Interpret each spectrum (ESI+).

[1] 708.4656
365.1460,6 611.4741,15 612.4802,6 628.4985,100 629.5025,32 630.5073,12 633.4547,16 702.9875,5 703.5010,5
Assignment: Ion formula probably C34H71KNO11+. Another ion of the same compound would help confirm this. tR 7.6 min.

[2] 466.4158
97.1021,5[C7H13+] 98.0763,5 123.0445,6[C7H7O2+] 133.0856,26 139.1490,5[C10H19+] 177.1136,8 188.0162,5 195.1190,8 195.1514,6 211.2455,8 212.2552,5 221.1414,5 239.1505,46 240.1546,9 241.0741,5 299.2943,16 300.2976,7 343.3161,8 445.2855,5 445.7799,5 449.3831,100[C25H53O6+] 450.3832,42
Assignment: Likely formula C25H52O6 ([M+NH4]+, ion C25H56NO6+). (p = 0.80). tR 7.7 min.
Structure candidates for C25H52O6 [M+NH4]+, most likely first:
  0.45 CCCCCCCCCCCCCCCOCCOCCOCCOCCOCCO
  0.07 CC(C)CCCC(C)CCCC(C)CCOCCOCCOCCOCCOCCO
  0.48 something else

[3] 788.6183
124.9972,1 129.0528,2[C6H9O3+] 133.0868,5 146.9547,1 175.1479,1[C13H19+] 177.1106,9 265.1667,2 267.1741,2[C19H23O+] 284.2659,2 309.1934,2 313.3043,2 353.2159,3 383.3108,3[C23H43O4+] 403.2807,2[C25H39O4+] 485.2480,2 485.3260,2[C23H50O8P+] 596.4862,1 691.4885,2 771.5811,14[C44H84O8P+] 772.5858,5 785.4915,2 788.6087,100[C44H87NO8P+ (precursor)]
Assignment: Tentatively the lipid PC 36:1 (C44H86NO8P, [M+H]+). A better scan would help confirm this. (p = 0.67). tR 7.8 min.

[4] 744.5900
115.1109,9[C7H15O+] 117.0909,9[C6H13O2+] 133.0851,12[C6H13O3+] 173.1543,15[C10H21O2+] 174.1574,5 175.1330,7[C9H19O3+] 214.1602,6[C15H20N+] 231.1923,7[C13H27O3+] 233.1818,4 272.7074,4 290.2348,5 290.7246,6 291.2230,4 313.3009,4 327.2029,4 365.3021,4[C23H41O3+] 647.4627,4 727.5516,27[C38H79O12+] 728.5592,15 729.5562,4 742.5352,4 744.5815,100[C38H82NO12+ (precursor)]
Assignment: Ion formula probably C38H82NO12+. A better scan would help confirm this. (p = 0.82). tR 7.9 min.

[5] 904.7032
115.1121,2[C7H15O+] 117.0904,3[C6H13O2+] 159.1416,1 173.1549,8 174.1571,1 175.1310,2[C9H19O3+] 231.1955,7[C13H27O3+] 233.1768,2 234.1864,1[C15H24NO+] 289.2373,5[C16H33O4+] 290.2419,1 291.2128,1[C15H31O5+] 347.2788,1[C19H39O5+] 367.2763,1 405.3186,1[C22H45O6+] 407.3103,1[C25H43O4+] 441.2744,1[C31H37O2+] 581.4313,1 887.6651,4[C46H95O15+] 888.6703,1 902.6741,6 904.6941,100[C46H98NO15+ (precursor)]
Assignment: Ion formula probably C46H98NO15+. (p = 0.58). tR 7.9 min.
Structure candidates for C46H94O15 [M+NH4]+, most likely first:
  0.36 CCCCOCC(C)OCC(C)OCC(C)OCC(C)OCC(C)OCC(C)OCC(C)OCC(C)OCC(C)OCC(C)OCC(C)OCC(C)OCC(C)OCC(C)O
  0.14 CCCCOC(C)COC(C)COC(C)COC(C)COC(C)COC(C)COC(C)COC(C)COC(C)COC(C)COC(C)COC(C)COC(C)COC(C)CO
  0.50 something else

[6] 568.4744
133.0867,17 177.1116,11 221.1379,10 265.1628,5[C12H25O6+] 313.3082,15 327.2009,21[C14H31O8+] 328.2070,6 357.3361,7 358.3387,5 551.4515,100[C30H63O8+] 552.4539,36 553.4579,5 568.4783,84[C30H66NO8+ (precursor)]
Assignment: Tentatively CCCCCCCCCCCCCCCCOCCOCCOCCOCCOCCOCCOCCO or a related isomer (C30H62O8, [M+NH4]+). Class: Organooxygen compounds. (p = 0.50). tR 8.0 min.
Structure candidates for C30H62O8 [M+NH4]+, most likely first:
  0.50 CCCCCCCCCCCCCCCCOCCOCCOCCOCCOCCOCCOCCO
  0.04 CCCCCCCCC(CCCCCC)COCCOCCOCCOCCOCCOCCOCCO
  0.46 something else

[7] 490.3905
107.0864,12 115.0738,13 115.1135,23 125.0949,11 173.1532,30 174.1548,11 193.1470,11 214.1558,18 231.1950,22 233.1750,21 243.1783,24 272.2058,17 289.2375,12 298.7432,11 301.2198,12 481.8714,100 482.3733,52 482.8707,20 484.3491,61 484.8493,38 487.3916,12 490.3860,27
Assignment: Ion formula probably C30H52NO4+. A better scan would help confirm this. Some main peaks are unassigned, so the spectrum may be mixed. tR 8.1 min.

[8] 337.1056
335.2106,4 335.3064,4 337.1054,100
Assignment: Composition C18H18NaO5+; not identified further. Another ion of the same compound would help confirm this. tR 8.3 min.

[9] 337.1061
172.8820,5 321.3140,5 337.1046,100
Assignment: Ion formula probably C18H18NaO5+. Another ion of the same compound would help confirm this. tR 9.0 min.

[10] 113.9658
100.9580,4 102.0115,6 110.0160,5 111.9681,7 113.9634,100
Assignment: Reads as inorganic or metal-containing ion. A better scan would help confirm this. (p = 0.70). tR 9.9 min.

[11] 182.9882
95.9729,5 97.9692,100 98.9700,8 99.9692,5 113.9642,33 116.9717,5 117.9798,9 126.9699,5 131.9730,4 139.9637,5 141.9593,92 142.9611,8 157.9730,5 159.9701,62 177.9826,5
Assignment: Reads as inorganic or metal-containing ion. (p = 0.80). tR 10.0 min.

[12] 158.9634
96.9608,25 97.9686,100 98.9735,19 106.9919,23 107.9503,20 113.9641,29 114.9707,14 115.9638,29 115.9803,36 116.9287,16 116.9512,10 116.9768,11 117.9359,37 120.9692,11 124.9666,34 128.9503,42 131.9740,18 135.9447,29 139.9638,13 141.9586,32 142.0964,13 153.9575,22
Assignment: Reads as inorganic or metal-containing ion. (p = 0.80). tR 10.0 min.

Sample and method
Organism: Homo sapiens
Acquired on: maXis
Material: skin swab
Dataset: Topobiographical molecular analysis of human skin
